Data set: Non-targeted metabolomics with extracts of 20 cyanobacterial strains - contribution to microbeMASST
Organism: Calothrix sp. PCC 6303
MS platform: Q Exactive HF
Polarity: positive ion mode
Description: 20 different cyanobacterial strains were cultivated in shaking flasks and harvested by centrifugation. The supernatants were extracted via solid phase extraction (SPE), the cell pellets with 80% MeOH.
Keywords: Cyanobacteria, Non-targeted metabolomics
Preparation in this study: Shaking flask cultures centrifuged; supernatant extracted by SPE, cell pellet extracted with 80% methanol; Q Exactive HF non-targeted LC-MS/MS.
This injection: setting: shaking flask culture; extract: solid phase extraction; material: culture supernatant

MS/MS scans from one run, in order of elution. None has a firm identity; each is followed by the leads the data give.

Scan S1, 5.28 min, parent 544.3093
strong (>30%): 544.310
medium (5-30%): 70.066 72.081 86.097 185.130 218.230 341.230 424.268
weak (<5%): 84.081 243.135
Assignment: Neutral losses: C8H13NO5 to 341.230. By mass alone: 86.097 C5H12N+, 84.081 C5H10N+. Often a marker: 86.097 (leucine or isoleucine immonium), 84.081 (lysine or pipecolate immonium); isomers are possible. Formula: undetermined. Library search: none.

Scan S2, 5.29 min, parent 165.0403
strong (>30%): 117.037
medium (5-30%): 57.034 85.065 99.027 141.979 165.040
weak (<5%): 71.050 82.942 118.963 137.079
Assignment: Likely formula C6H12OS2 ([M+H]+, ion C6H13OS2+).
Peaks: m/z 57.034 C3H5O+; m/z 85.065 C5H9O+ loss of CH4S2; m/z 99.027 C5H7S+ loss of CH6OS; m/z 117.037 C5H9OS+ loss of CH4S; m/z 165.040 precursor

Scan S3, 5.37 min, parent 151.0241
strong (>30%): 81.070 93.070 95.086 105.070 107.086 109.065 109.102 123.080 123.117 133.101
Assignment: Formula: undetermined. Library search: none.
